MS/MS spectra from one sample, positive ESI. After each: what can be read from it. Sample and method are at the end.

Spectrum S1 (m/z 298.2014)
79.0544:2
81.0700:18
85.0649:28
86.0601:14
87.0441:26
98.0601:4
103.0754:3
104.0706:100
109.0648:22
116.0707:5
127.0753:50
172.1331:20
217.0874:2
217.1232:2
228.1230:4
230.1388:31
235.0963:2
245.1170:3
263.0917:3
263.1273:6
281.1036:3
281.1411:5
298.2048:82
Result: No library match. Candidate ion formulas, none certain: C16H28NO4+ (82% of fragment height). Assuming C16H28NO4+: main product ions: 230.1388 C11H20NO4+, 228.1230 C11H18NO4+, 172.1331 C9H18NO2+, 127.0753 C7H11O2+, 116.0707 C5H10NO2+, 109.0648 C7H9O+, 104.0706 C4H10NO2+, 87.0441 C4H7O2+, 86.0601 C4H8NO+, 85.0649 C5H9O+, 81.0700 C6H9+. Losses from the precursor: C5H8 to 230.1388. tR 269 s.

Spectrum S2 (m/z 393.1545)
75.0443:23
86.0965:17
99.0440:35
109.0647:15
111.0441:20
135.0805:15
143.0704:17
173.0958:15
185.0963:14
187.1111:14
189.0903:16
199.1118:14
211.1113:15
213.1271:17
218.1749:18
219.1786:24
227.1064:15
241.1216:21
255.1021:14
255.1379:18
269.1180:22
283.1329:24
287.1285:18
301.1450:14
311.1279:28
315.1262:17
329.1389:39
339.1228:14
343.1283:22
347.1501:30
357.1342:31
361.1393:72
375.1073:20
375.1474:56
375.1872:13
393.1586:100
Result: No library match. No confident formula. Losses from the precursor: 2 H2O to 357.1342, 3 H2O to 339.1228, CH2O2 + H2O to 329.1389. By mass alone: 143.0704 C7H11O3+, 135.0805 C9H11O+, 111.0441 C6H7O2+, 109.0647 C7H9O+, 99.0440 C5H7O2+, 86.0965 C5H12N+, 75.0443 C3H7O2+. Commonly read as 86.0965 (leucine or isoleucine immonium), though other structures fit. tR 266 s.

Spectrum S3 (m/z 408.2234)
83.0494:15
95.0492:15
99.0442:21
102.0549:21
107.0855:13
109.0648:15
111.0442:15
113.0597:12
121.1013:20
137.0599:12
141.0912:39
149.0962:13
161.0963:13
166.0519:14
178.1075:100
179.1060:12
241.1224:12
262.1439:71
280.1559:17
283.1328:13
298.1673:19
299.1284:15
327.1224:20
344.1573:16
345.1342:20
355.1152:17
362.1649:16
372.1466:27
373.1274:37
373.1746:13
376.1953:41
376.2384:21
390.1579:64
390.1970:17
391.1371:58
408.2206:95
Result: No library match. No confident formula. By mass alone: 149.0962 C10H13O+, 141.0912 C8H13O2+, 137.0599 C8H9O2+, 113.0597 C6H9O2+, 111.0442 C6H7O2+, 109.0648 C7H9O+, 107.0855 C8H11+, 102.0549 C4H8NO2+, 99.0442 C5H7O2+, 95.0492 C6H7O+, 83.0494 C5H7O+. tR 260 s.

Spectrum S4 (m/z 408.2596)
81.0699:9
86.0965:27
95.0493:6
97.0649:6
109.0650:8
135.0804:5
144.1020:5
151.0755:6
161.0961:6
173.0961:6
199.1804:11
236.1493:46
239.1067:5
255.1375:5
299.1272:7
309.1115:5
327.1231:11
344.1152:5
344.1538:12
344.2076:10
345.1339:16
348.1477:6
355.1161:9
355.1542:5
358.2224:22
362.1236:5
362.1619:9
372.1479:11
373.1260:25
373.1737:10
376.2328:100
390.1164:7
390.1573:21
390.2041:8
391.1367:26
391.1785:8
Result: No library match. Candidate ion formulas, none certain: C19H38NO8+ (43% of fragment height). Losses from the precursor: CH4O to 376.2328. By mass alone: 151.0755 C9H11O2+, 144.1020 C7H14NO2+, 135.0804 C9H11O+, 109.0650 C7H9O+, 97.0649 C6H9O+, 95.0493 C6H7O+, 86.0965 C5H12N+, 81.0699 C6H9+. Commonly read as 86.0965 (leucine or isoleucine immonium), though other structures fit. tR 271 s.

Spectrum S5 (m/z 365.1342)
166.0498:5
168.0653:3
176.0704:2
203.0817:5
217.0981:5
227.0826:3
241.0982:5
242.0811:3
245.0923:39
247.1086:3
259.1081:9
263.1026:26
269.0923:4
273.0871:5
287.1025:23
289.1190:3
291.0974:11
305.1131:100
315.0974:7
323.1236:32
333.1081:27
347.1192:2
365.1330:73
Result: Likely formula C17H20N2O7 ([M+H]+, ion C17H21N2O7+). tR 256 s.
Peaks: 166.0498 C8H8NO3+ | 203.0817 C11H11N2O2+ | 245.0923 C13H13N2O3+ | 259.1081 C14H15N2O3+ | 263.1026 C13H15N2O4+ | 273.0871 C14H13N2O4+ (C3H8O3 lost) | 287.1025 C15H15N2O4+ (C2H6O3 lost) | 291.0974 C14H15N2O5+ (C3H6O2 lost) | 305.1131 C15H17N2O5+ (C2H4O2 lost) | 315.0974 C16H15N2O5+ (CH6O2 lost) | 323.1236 C15H19N2O6+ (C2H2O lost) | 333.1081 C16H17N2O6+ (CH4O lost) | 365.1330 precursor

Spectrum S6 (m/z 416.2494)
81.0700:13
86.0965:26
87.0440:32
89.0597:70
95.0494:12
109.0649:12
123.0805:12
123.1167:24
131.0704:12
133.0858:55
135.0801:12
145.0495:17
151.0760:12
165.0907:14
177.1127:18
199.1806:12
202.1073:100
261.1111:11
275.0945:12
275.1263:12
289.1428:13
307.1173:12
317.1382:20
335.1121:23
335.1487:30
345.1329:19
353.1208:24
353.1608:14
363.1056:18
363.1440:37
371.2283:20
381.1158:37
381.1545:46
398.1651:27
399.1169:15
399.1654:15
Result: Ion formula probably C17H38NO10+. This scan alone may not settle the call. tR 259 s.
Peaks: 81.0700 C6H9+ | 87.0440 C4H7O2+ | 89.0597 C4H9O2+ | 95.0494 C6H7O+ | 109.0649 C7H9O+ | 123.0805 C8H11O+ | 123.1167 C9H15+ | 131.0704 C6H11O3+ | 133.0858 C6H13O3+ | 135.0801 C9H11O+ | 145.0495 C6H9O4+ | 151.0760 C9H11O2+ | 165.0907 C10H13O2+ | 177.1127 C8H17O4+ | 202.1073 C9H16NO4+ | 371.2283 C16H35O9+ (CH3NO lost)

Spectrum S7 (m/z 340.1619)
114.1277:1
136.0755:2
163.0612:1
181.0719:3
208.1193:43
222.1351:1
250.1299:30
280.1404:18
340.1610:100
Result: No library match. No confident formula. Losses from the precursor: C2H4O2 to 280.1404, C5H8O4 to 208.1193. tR 264 s.

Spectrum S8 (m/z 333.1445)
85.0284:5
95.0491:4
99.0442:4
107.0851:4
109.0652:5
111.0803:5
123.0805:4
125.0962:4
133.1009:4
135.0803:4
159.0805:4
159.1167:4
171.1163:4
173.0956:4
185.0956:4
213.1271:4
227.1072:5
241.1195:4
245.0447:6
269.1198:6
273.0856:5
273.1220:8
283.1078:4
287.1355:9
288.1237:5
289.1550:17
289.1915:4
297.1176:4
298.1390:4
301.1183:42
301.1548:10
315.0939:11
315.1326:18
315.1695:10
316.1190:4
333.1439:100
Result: Ion formula probably C17H21N2O5+. tR 267 s.
Peaks: 85.0284 C4H5O2+ | 95.0491 C6H7O+ | 99.0442 C5H7O2+ | 107.0851 C8H11+ | 109.0652 C7H9O+ | 111.0803 C7H11O+ | 123.0805 C8H11O+ | 125.0962 C8H13O+ | 133.1009 C10H13+ | 135.0803 C9H11O+ | 159.0805 C11H11O+ | 159.1167 C12H15+ | 171.1163 C13H15+ | 173.0956 C12H13O+ | 185.0956 C13H13O+ | 213.1271 C15H17O+ | 227.1072 C15H15O2+ | 245.0447 C13H9O5+ (C4H12N2 lost) | 283.1078 C16H15N2O3+ (CH6O2 lost) | 288.1237 C16H18NO4+ (CH3NO lost) | 289.1550 C16H21N2O3+ (CO2 lost) | 301.1183 C16H17N2O4+ (CH4O lost) | 333.1439 precursor

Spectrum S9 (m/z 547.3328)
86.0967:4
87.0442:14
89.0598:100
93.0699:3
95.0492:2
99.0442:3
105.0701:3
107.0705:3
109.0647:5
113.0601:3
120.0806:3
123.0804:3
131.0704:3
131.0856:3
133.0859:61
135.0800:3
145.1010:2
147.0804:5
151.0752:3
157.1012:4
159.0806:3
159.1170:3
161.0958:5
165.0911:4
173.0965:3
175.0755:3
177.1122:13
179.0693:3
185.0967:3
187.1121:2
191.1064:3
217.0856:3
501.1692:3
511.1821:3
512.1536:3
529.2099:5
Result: [M+H]+ of C24H50O13, probably dodecaethylene glycol, OCCOCCOCCOCCOCCOCCOCCOCCOCCOCCOCCOCCO. tR 269 s.
Ranked candidates for C24H50O13 [M+H]+: dodecaethylene glycol, OCCOCCOCCOCCOCCOCCOCCOCCOCCOCCOCCOCCO, p=80% | not listed, p=20%
Peaks: 87.0442 C4H7O2+ | 89.0598 C4H9O2+ | 109.0647 C7H9O+ | 133.0859 C6H13O3+ | 147.0804 C10H11O+ | 161.0958 C11H13O+ | 177.1122 C8H17O4+

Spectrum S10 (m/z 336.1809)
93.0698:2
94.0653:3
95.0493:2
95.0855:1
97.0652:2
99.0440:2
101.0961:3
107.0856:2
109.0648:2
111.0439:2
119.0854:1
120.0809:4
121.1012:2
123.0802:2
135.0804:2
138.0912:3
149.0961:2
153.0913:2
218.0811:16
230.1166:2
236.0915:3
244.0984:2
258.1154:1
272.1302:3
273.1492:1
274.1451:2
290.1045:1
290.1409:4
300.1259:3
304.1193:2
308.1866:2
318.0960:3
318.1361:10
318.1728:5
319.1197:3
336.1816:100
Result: [M+H]+ of C18H25NO5; probably Senecionine, CC=C1CC(C)C(C)(O)C(=O)OCC2=CCN3CCC(OC1=O)C23 or a near isomer. tR 265 s.
Ranked candidates for C18H25NO5 [M+H]+: Senecionine, CC=C1CC(C)C(C)(O)C(=O)OCC2=CCN3CCC(OC1=O)C23, p=31% | CC1=CC(=O)OC2CCC3CC=C(COC(=O)C(C)(O)C(C)C1)N32, p=6% | not listed, p=63%
Peaks: 93.0698 C7H9+ | 94.0653 C6H8N+ | 95.0493 C6H7O+ | 95.0855 C7H11+ | 97.0652 C6H9O+ | 99.0440 C5H7O2+ | 101.0961 C6H13O+ | 107.0856 C8H11+ | 109.0648 C7H9O+ | 111.0439 C6H7O2+ | 119.0854 C9H11+ | 120.0809 C8H10N+ | 123.0802 C8H11O+ | 135.0804 C9H11O+ | 138.0912 C8H12NO+ | 149.0961 C10H13O+ | 153.0913 C9H13O2+ | 218.0811 C12H12NO3+ | 230.1166 C14H16NO2+ | 236.0915 C12H14NO4+ | 273.1492 C17H21O3+ (CH5NO2 lost) | 336.1816 precursor

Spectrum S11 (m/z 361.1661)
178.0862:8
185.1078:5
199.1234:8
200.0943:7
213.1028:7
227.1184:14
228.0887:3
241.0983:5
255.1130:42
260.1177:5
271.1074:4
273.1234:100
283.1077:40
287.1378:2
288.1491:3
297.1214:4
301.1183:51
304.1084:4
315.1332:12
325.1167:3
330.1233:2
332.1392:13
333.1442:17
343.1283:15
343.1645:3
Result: Reads as metal adduct ion. tR 268 s.

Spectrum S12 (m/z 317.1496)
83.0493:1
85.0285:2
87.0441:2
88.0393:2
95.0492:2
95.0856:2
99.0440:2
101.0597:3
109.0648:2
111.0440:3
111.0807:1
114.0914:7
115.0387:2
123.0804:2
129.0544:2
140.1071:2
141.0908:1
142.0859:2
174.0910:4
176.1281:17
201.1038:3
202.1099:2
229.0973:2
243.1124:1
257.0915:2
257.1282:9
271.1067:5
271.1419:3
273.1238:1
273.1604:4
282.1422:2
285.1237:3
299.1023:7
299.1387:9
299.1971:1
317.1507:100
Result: The ion is C17H21N2O4+. tR 261 s.
Peaks: 83.0493 C5H7O+ | 85.0285 C4H5O2+ | 87.0441 C4H7O2+ | 88.0393 C3H6NO2+ | 95.0492 C6H7O+ | 95.0856 C7H11+ | 99.0440 C5H7O2+ | 101.0597 C5H9O2+ | 109.0648 C7H9O+ | 111.0440 C6H7O2+ | 111.0807 C7H11O+ | 114.0914 C6H12NO+ | 115.0387 C5H7O3+ | 123.0804 C8H11O+ | 129.0544 C6H9O3+ | 140.1071 C8H14NO+ | 141.0908 C8H13O2+ | 142.0859 C7H12NO2+ | 174.0910 C11H12NO+ | 202.1099 C12H14N2O+• | 229.0973 C13H13N2O2+ (C4H8O2 lost) | 243.1124 C14H15N2O2+ (C3H6O2 lost) | 257.0915 C14H13N2O3+ (C3H8O lost) | 257.1282 C15H17N2O2+ (C2H4O2 lost) | 271.1067 C15H15N2O3+ (C2H6O lost) | 273.1238 C15H17N2O3+ (C2H4O lost) | 273.1604 C16H21N2O2+ (CO2 lost) | 285.1237 C16H17N2O3+ (CH4O lost) | 299.1387 C17H19N2O3+ (H2O lost) | 317.1507 precursor

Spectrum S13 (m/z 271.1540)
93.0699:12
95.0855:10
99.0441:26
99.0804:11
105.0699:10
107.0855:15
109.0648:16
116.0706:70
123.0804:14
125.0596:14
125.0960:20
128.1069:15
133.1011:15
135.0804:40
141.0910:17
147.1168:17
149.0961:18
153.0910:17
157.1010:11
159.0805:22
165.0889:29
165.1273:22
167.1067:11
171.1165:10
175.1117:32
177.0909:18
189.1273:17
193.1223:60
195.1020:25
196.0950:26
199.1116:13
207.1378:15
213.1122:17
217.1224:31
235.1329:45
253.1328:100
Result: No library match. No confident formula. Losses from the precursor: 2 H2O to 235.1329, 3 H2O to 217.1224, CH2O2 + H2O to 207.1378, C6H10O4 to 125.0960. By mass alone: 167.1067 C10H15O2+, 165.1273 C11H17O+, 153.0910 C9H13O2+, 149.0961 C10H13O+, 147.1168 C11H15+, 141.0910 C8H13O2+, 135.0804 C9H11O+, 133.1011 C10H13+, 128.1069 C7H14NO+, 125.0960 C8H13O+, 125.0596 C7H9O2+, 123.0804 C8H11O+, 109.0648 C7H9O+, 107.0855 C8H11+, 105.0699 C8H9+, 99.0804 C6H11O+, 99.0441 C5H7O2+, 95.0855 C7H11+, 93.0699 C7H9+. tR 270 s.

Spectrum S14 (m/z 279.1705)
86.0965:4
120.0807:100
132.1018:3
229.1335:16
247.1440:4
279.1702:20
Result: Tentatively H-Phe-Leu-OH, CC(C)CC(NC(=O)C(N)Cc1ccccc1)C(=O)O or a related isomer (C15H22N2O3, [M+H]+). Likely class: Carboxylic acids and derivatives. tR 264 s.
Peaks: 120.0807 C8H10N+ | 229.1335 C14H17N2O+ (CH6O2 lost) | 279.1702 precursor

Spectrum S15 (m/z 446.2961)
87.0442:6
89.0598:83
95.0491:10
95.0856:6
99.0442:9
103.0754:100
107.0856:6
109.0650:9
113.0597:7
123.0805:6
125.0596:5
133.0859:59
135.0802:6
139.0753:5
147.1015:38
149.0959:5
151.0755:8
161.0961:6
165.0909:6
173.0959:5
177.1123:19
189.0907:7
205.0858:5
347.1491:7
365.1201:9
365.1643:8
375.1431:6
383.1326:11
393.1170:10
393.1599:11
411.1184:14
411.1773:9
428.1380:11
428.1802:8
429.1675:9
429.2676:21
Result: Likely formula C19H40O10 ([M+NH4]+, ion C19H44NO10+). This scan alone may not settle the call. tR 270 s.
Ranked candidates for C19H40O10 [M+NH4]+: nonaethylene glycol monomethyl ether, COCCOCCOCCOCCOCCOCCOCCOCCOCCO, p=36% | not listed, p=64%
Peaks: 87.0442 C4H7O2+ | 89.0598 C4H9O2+ | 95.0491 C6H7O+ | 95.0856 C7H11+ | 99.0442 C5H7O2+ | 103.0754 C5H11O2+ | 107.0856 C8H11+ | 109.0650 C7H9O+ | 113.0597 C6H9O2+ | 123.0805 C8H11O+ | 125.0596 C7H9O2+ | 133.0859 C6H13O3+ | 135.0802 C9H11O+ | 139.0753 C8H11O2+ | 147.1015 C7H15O3+ | 149.0959 C10H13O+ | 151.0755 C9H11O2+ | 161.0961 C11H13O+ | 165.0909 C10H13O2+ | 173.0959 C12H13O+ | 177.1123 C8H17O4+ | 189.0907 C12H13O2+ | 205.0858 C12H13O3+

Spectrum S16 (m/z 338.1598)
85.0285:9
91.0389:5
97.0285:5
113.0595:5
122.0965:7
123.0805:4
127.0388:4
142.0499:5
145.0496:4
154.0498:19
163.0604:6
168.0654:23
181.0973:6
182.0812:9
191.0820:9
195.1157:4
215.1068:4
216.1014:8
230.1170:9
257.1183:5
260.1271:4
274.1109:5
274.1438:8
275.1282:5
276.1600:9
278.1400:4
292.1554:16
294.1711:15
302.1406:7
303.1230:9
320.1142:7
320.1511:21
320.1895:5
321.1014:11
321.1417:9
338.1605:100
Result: Likely formula C17H23NO6 ([M+H]+, ion C17H24NO6+). tR 271 s.
Peaks: 85.0285 C4H5O2+ | 91.0389 C3H7O3+ | 97.0285 C5H5O2+ | 113.0595 C6H9O2+ | 122.0965 C8H12N+ | 123.0805 C8H11O+ | 127.0388 C6H7O3+ | 142.0499 C6H8NO3+ | 145.0496 C6H9O4+ | 154.0498 C7H8NO3+ | 163.0604 C6H11O5+ | 168.0654 C8H10NO3+ | 182.0812 C9H12NO3+ | 215.1068 C14H15O2+ | 216.1014 C13H14NO2+ | 230.1170 C14H16NO2+ | 260.1271 C15H18NO3+ (C2H6O3 lost) | 274.1438 C16H20NO3+ (CH2O2 + H2O lost) | 275.1282 C16H19O4+ (CH5NO2 lost) | 276.1600 C16H22NO3+ (CH2O3 lost) | 303.1230 C17H19O5+ (H2O + NH3 lost) | 338.1605 precursor

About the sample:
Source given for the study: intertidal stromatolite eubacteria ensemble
Acquired on: Q Exactive
Sample: method: C18 reverse phase, positive ESI, Q Exactive; site: S3; setting: stromatolite barrage pool; material: pool water (dissolved organic matter); extract: methanol (100%)
Data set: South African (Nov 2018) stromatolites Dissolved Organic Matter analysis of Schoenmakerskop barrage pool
